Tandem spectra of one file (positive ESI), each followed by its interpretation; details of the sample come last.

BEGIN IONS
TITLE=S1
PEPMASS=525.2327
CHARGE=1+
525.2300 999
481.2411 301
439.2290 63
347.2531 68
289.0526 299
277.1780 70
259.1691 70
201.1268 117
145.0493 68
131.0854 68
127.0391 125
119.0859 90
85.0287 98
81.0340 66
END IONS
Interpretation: Ion C24H38NaO11+, likely [M+Na]+ of C24H38O11; structure open. This scan alone may not settle the call. (p = 0.87). Retention time: 5.1 min.

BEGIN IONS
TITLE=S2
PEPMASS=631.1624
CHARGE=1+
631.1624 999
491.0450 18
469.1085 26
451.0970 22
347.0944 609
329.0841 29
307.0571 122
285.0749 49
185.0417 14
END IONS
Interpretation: Ion C28H32NaO15+, likely [M+Na]+ of C28H32O15; structure open. (p = 0.74). Retention time: 5.1 min.
Chance of each structure for C28H32O15 [M+Na]+: COc1ccc(-c2coc3cc(OC4OC(COC5OC(CO)C(O)C(O)C5O)C(O)C(O)C4O)cc(O)c3c2=O)cc1: 11% | COc1cc(-c2coc3cc(OC4OC(CO)C(O)C(O)C4O)ccc3c2=O)ccc1OC1OC(CO)C(O)C(O)C1O: 3% | not listed: 86%

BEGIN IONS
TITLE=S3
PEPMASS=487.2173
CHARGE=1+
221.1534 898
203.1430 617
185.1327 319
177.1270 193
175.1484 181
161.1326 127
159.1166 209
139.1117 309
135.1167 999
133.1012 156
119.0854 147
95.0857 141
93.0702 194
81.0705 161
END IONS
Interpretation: Tentative composition C23H35O11+. (p = 0.79). Retention time: 5.1 min.

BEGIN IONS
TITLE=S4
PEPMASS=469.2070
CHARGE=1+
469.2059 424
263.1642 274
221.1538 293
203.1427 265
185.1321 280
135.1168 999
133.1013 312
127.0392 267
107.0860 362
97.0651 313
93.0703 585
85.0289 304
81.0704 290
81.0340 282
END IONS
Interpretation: Tentative composition C23H33O10+. This scan alone may not settle the call. (p = 0.86). Retention time: 5.1 min.

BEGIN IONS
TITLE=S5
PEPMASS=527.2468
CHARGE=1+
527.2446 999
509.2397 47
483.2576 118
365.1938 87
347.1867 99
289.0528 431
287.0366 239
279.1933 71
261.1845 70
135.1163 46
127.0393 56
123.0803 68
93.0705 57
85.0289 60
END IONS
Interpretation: Ion C24H40NaO11+, likely [M+Na]+ of C24H40O11; structure open. (p = 0.87). Retention time: 5.1 min.

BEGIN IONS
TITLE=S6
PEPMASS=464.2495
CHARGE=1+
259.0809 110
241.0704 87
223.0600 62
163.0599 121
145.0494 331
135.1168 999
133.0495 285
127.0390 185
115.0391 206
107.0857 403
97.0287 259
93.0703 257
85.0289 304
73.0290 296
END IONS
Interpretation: [M+NH4]+ of C21H34O10; a weak lead is CC1(C)C2C=C(COC3OC(COC4OCC(O)(CO)C4O)C(O)C(O)C3O)CC1C2 or something close to it. Likely class: Prenol lipids. (p = 0.51). Retention time: 5.2 min.
Chance of each structure for C21H34O10 [M+NH4]+: CC1(C)C2CC=C(COC3OC(COC4OCC(O)(CO)C4O)C(O)C(O)C3O)C1C2: 7% | CC1(C)C2CC=C(COC3OC(COC4OC(CO)C(O)C4O)C(O)C(O)C3O)C1C2: 6% | CC1(C)C2C=C(COC3OC(COC4OCC(O)(CO)C4O)C(O)C(O)C3O)CC1C2: 6% | CC1(C)C2CC=C(COC3OC(COC4OCC(O)C(O)C4O)C(O)C(O)C3O)C1C2: 5% | not listed: 76%

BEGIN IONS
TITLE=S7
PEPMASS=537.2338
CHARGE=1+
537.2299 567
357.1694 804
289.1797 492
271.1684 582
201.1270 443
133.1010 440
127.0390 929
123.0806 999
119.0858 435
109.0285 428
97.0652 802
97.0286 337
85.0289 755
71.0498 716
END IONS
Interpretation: Ranked ion formulas (unconfirmed): C27H37O11+ (score 0.80, explains 96%). If right, neutral C27H36O11, [M+H]+. Losses from the precursor: C6H12O6 to 357.1694. Low-mass fragments fit 123.0806 C8H11O+, 97.0652 C6H9O+, 85.0289 C4H5O2+. Retention time: 5.2 min.

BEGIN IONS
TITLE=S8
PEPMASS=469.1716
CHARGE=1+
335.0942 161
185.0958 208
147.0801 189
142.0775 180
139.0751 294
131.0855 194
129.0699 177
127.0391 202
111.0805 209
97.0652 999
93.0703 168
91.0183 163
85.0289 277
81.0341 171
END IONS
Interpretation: Tentative composition C22H29O11+. This scan alone may not settle the call. (p = 0.60). Retention time: 5.2 min.

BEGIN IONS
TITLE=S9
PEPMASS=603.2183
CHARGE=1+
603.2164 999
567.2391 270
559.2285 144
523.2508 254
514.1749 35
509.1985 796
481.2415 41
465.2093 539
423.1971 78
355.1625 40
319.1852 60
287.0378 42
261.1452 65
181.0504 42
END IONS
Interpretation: Losses from the precursor: CO2 to 559.2285. Retention time: 5.3 min.

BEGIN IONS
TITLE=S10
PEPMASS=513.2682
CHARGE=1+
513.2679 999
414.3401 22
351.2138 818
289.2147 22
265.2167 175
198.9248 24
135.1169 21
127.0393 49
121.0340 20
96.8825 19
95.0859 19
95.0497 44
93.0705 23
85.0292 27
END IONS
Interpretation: Tentative composition C26H41O10+. This ion alone may not settle the call. Retention time: 5.3 min.

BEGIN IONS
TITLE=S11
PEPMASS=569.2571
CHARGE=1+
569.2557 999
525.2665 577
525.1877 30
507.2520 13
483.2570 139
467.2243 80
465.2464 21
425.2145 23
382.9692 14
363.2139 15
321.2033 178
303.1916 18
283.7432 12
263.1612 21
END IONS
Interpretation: Tentative composition C26H42NaO12+. (p = 0.85). Retention time: 5.3 min.

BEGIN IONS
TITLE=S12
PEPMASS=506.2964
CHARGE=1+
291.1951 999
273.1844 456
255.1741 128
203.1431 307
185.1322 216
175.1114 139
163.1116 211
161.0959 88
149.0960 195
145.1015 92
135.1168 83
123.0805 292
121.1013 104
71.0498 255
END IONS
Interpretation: Tentative composition C24H44NO10+. This scan alone may not settle the call. (p = 0.76). Retention time: 5.4 min.

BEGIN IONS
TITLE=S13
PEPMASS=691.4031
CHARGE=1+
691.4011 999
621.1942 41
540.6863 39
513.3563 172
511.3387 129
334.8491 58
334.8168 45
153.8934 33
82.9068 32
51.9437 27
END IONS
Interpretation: Tentative composition C36H60NaO11+. (p = 0.73). Retention time: 5.4 min.

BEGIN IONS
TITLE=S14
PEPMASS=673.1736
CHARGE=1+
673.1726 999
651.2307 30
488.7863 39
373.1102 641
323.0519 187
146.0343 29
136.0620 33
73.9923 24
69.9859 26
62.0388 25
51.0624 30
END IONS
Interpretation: Tentative composition C30H34NaO16+. (p = 0.87). Retention time: 5.4 min.
Chance of each structure for C30H34O16 [M+Na]+: COc1ccc(-c2oc3cc(O)cc(O)c3c(=O)c2OC2OC(CO)C(OC3OC(C)C(O)C(OC(C)=O)C3O)C(O)C2O)cc1: 20% | not listed: 80%

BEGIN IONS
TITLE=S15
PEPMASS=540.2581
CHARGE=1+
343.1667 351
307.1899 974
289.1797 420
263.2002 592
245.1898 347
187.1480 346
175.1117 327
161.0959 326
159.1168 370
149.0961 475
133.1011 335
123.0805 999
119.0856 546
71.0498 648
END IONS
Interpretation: Ranked ion formulas (unconfirmed): C30H38NO8+ (score 0.50, explains 95%); C23H43NO11P+ (score 0.16, explains 100%). Low-mass fragments fit 123.0805 C8H11O+, 119.0856 C9H11+, 71.0498 C4H7O+. Retention time: 5.4 min.

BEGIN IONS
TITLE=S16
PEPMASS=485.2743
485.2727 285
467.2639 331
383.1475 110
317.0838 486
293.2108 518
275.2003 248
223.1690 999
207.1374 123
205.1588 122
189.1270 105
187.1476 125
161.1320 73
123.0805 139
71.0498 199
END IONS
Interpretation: Tentative composition C25H41O9+. (p = 0.63). Retention time: 5.5 min.

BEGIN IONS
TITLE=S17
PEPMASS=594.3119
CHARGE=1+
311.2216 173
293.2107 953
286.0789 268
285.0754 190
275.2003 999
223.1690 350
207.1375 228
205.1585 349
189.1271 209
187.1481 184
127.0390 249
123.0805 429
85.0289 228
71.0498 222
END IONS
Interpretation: Ion C27H48NO13+, likely [M+NH4]+ of C27H44O13; structure open. (p = 0.85). Retention time: 5.5 min.

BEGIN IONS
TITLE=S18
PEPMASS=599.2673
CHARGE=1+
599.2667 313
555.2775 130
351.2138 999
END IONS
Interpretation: Tentative composition C27H44NaO13+. This ion alone may not settle the call. (p = 0.71). Retention time: 5.5 min.

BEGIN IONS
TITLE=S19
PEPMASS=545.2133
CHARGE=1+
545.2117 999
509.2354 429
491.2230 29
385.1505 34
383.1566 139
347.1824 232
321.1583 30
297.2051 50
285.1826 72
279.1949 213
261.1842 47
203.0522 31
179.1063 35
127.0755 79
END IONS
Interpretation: Tentative composition C24H39ClNaO10+. (p = 0.68). Retention time: 5.5 min.

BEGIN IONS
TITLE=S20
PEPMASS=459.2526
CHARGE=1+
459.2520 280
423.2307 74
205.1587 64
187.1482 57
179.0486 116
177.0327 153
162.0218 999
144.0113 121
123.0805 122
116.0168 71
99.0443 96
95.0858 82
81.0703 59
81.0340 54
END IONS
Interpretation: Tentative composition C22H39N2O6S+. (p = 0.78). Retention time: 5.5 min.

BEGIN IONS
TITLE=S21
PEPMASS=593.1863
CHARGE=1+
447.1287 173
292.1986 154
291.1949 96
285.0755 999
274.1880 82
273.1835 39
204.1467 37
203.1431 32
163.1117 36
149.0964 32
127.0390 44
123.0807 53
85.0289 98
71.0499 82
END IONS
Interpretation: [M+H]+ of C28H32O14; a weak lead is Acacetin-7-O-rutinoside, COc1ccc(-c2cc(=O)c3c(O)cc(OC4OC(COC5OC(C)C(O)C(O)C5O)C(O)C(O)C4O)cc3o2)cc1 or something close to it. (p = 0.54). Retention time: 5.5 min.

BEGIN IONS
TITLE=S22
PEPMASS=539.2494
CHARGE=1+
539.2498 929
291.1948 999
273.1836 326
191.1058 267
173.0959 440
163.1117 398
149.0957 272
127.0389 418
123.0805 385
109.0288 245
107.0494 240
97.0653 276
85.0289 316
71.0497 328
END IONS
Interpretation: Tentative composition C27H39O11+. (p = 0.63). Retention time: 5.5 min.

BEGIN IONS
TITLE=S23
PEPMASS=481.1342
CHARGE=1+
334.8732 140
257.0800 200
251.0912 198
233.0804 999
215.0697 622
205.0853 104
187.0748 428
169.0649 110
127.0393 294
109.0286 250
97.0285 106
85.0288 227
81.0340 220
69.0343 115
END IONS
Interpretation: Tentative composition C22H25O12+. This scan alone may not settle the call. (p = 0.85). Retention time: 5.6 min.

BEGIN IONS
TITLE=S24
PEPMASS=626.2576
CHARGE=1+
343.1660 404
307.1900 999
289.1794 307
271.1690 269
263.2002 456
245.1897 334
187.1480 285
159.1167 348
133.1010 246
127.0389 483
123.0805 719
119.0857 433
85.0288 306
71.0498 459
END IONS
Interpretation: Ranked ion formulas (unconfirmed): C31H41NNaO11+ (score 0.18, explains 100%). Low-mass fragments fit 123.0805 C8H11O+, 119.0857 C9H11+, 71.0498 C4H7O+. Retention time: 5.6 min.

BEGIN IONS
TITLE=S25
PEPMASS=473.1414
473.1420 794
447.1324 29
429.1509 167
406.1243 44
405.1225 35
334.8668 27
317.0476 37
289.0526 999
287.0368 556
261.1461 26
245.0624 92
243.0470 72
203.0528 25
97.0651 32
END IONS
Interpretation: Ion C22H26NaO10+, likely [M+Na]+ of C22H26O10; structure open. (p = 0.88). Retention time: 5.6 min.

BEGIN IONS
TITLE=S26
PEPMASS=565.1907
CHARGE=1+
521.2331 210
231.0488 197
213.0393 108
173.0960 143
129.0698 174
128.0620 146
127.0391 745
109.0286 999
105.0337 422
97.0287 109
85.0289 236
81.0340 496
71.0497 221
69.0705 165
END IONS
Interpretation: Ion C27H33O13+, likely [M+H]+ of C27H32O13; structure open. (p = 0.72). Retention time: 5.6 min.

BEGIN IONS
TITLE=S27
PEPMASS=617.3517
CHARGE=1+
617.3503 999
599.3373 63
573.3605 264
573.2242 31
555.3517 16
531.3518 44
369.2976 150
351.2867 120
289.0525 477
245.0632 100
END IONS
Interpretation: Ion C29H54NaO12+, likely [M+Na]+ of C29H54O12; structure open. (p = 0.88). Retention time: 5.7 min.

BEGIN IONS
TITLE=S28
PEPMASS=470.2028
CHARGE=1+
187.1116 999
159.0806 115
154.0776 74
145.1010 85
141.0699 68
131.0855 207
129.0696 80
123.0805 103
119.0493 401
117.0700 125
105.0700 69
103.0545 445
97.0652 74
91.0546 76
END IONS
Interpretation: Tentative composition C22H32NO10+. (p = 0.53). Retention time: 5.8 min.

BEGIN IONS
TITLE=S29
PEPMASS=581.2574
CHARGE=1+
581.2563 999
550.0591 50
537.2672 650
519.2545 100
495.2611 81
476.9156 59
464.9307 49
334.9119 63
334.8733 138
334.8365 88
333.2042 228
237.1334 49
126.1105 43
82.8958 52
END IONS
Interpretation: Tentative composition C27H42NaO12+. (p = 0.70). Retention time: 5.8 min.

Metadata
Organism or sample type: Leucanthemum
Mass spectrometer: Orbitrap Fusion
Study design: Survey of n-butanol extracts of many plant species and tissues (leaf, stem, flower) collected from a botanical garden, analysed by LC-MS/MS for plant peptides and metabolites. Each species and tissue is mostly a single extract, so the design does not support matched comparisons.
Run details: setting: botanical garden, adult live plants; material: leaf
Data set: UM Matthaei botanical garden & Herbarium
Tags: Plant peptides
